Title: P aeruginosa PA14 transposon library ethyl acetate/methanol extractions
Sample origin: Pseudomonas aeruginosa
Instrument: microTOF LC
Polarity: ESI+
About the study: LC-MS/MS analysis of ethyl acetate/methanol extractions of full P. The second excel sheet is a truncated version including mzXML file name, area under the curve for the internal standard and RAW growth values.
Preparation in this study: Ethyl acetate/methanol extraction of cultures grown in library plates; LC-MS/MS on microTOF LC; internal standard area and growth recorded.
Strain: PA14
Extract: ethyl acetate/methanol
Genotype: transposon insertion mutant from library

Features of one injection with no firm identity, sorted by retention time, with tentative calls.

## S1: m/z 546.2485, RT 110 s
215.140	100	C10H19N2O3+
332.151	97
230.116	81
235.100	38	C14H11N4+
187.109	30	C8H15N2O3+
314.132	27
331.156	22
168.064	20
245.113	20	C10H17N2O5+
217.088	20
119.080	18	C4H11N2O2+
259.101	18
316.178	17
333.152	16
200.087	15	C4H14N3O6+
185.095	14	C13H13O+
186.095	13
213.090	13	C14H13O2+
-> Ion C22H36N5O11+, likely [M+H]+ of C22H35N5O11; structure open. Class: Polypeptides. This scan alone may not settle the call. (p = 0.86).
Possible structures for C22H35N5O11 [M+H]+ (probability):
CC(C)C(NC(=O)C(N)CC(=O)O)C(=O)N1CCCC1C(=O)NC(CO)C(=O)NC(CCC(=O)O)C(=O)O (in silico): 17%
other: 83%

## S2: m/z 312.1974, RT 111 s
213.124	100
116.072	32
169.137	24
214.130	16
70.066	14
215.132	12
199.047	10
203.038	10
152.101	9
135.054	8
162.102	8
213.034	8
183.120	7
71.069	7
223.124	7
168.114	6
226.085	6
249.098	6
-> Best ion formula, uncertain: C20H26NO2+. This scan alone may not settle the call. Some main peaks are unassigned, so the spectrum may be mixed.

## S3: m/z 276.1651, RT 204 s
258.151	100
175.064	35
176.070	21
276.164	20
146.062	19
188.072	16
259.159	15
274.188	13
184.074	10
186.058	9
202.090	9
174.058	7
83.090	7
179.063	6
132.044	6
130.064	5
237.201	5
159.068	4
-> Reads as calcium adduct ion (CaC15H26NO+). (p = 0.58)

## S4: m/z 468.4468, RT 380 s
368.352	100	C23H46NO2+
311.294	89	C20H39O2+
312.302	19
369.351	19	C27H45+ (loss of C2H13NO3)
380.467	15
328.304	13
123.123	12
175.062	12
109.104	11
207.139	11	C13H19O2+
450.417	11
313.303	10
232.182	10
370.346	9	C26H44N+ (loss of C3H14O3)
236.084	8
466.301	8
412.379	5	C25H50NO3+ (loss of C4H8)
-> [M+H]+ of C29H57NO3; a weak lead is CCCCCCCCCCCCCCCCCC(=O)OCCN1C(C)(C)CC(O)CC1(C)C or something close to it. This scan alone may not settle the call. (p = 0.54).
Possible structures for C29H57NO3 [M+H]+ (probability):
CCCCCCCCCCCCCCCCCC(=O)OCCN1C(C)(C)CC(O)CC1(C)C: 54%
other: 46%

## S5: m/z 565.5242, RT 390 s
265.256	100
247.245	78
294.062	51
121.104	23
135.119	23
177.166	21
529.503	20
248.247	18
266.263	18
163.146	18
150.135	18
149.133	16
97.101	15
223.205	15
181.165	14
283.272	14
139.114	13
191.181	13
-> Best ion formula, uncertain: C36H69O4+. Some main peaks are unassigned, so the spectrum may be mixed.

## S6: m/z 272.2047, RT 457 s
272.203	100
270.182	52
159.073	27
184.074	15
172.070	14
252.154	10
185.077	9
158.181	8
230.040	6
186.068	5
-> Best ion formula, uncertain: C18H26NO+. This scan alone may not settle the call. Some main peaks are unassigned, so the spectrum may be mixed.
